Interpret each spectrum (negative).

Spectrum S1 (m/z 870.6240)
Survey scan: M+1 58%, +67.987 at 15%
(68.8844,0.11)
(80.0682,0.10)
(91.9768,0.38)
(109.1192,0.10)
(115.1074,0.10)
(209.7727,0.11)
(297.2798,0.41) = C19H37O2-
(305.2490,1.00) = C20H33O2-
(811.3676,0.13)
(840.9046,0.15)
Interpretation: C48H89NO10P-; most likely C47H88NO8P as [M+HCOO]-. No structure assigned. Likely class: Glycerophospholipids. This scan alone may not settle the call. tR 13.1 min. CE 27.5.

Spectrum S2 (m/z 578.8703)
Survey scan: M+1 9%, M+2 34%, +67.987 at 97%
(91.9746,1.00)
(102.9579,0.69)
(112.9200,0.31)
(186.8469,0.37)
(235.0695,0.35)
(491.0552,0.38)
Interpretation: Likely inorganic or metal-containing ion. tR 19.5 min. CE 27.5.

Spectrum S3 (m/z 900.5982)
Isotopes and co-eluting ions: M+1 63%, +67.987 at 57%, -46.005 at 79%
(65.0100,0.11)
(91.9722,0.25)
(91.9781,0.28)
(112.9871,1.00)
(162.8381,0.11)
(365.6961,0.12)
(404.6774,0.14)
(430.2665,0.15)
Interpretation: Ion formula probably C48H87NO12P-. This ion alone may not settle the call. tR 12.7 min. CE 27.5.

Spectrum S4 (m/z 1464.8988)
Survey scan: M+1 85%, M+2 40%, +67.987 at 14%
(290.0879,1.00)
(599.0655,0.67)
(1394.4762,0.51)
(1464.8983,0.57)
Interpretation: Ion formula probably C73H130N3O26-. This scan alone may not settle the call. tR 12.6 min. CE 27.5.

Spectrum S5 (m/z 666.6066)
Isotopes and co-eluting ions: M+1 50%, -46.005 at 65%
(78.9595,0.15)
(91.9743,0.54)
(152.9972,0.43)
(241.2178,1.00) = C15H29O2-
(288.2919,0.29) = C17H38NO2-
(296.6908,0.16)
(364.3587,0.31) = C24H46NO-
(389.7079,0.17)
(491.5517,0.17)
(620.5948,0.47)
Interpretation: Ion formula probably C41H80NO5-. This ion alone may not settle the call. tR 16.6 min. CE 27.5.

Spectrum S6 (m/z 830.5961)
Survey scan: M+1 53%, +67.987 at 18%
(91.9762,0.30)
(106.1061,0.08)
(106.8790,0.08)
(178.0737,0.08) = C6H12NO5-
(279.2330,1.00) = C18H31O2-
(283.2646,0.32) = C18H35O2-
(309.2802,0.19) = C20H37O2-
(327.2331,0.22)
(331.2827,0.08)
(756.7070,0.08)
Interpretation: Ion formula C45H85NO10P-; adduct and structure open. Likely class: Glycerophospholipids. This scan alone may not settle the call. tR 14.4 min. CE 27.5.

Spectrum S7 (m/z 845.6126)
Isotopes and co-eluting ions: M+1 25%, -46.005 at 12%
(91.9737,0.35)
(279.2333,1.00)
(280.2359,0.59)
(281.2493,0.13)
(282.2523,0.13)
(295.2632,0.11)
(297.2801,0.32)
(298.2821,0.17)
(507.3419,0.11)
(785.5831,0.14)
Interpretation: Ion formula probably C46H87NO10P-. Likely class: Glycerophospholipids. The selected precursor is its M+1 isotope peak. tR 11.9 min. CE 27.5.

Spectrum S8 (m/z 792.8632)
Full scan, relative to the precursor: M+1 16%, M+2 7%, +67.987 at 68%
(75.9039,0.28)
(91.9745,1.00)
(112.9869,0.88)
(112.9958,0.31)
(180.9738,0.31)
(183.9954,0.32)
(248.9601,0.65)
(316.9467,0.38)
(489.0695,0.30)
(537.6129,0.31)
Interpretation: Likely salt cluster ion: C12H12O24Na11-. tR 23.6 min. CE 27.5.

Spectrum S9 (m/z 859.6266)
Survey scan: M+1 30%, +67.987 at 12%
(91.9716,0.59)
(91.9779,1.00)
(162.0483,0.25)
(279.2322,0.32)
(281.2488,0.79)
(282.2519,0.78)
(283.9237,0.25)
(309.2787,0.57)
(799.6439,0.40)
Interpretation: Ion formula C47H89NO10P-; adduct and structure open. The selected precursor is its M+1 isotope peak. tR 13.0 min. CE 27.5.

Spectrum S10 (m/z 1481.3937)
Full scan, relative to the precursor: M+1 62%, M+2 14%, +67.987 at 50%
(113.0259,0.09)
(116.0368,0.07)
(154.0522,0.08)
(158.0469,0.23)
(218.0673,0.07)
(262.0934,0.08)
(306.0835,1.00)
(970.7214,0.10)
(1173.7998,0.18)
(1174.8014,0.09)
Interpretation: Fragments with one fitting formula: 154.0522 C7H8NO3-, 113.0259 C5H5O3-. No confident formula. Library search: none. tR 12.5 min. CE 27.5.

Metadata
Species: Mus musculus
Mass spectrometer: Thermo Q Exactive Orbitrap
Medium: control diet
Material: blood plasma
Treatment: dimethyl fumarate
This injection: chromatography: Reversed phase; Thermo Acclaim C30 (150 x 2.1mm,3um)
Dataset: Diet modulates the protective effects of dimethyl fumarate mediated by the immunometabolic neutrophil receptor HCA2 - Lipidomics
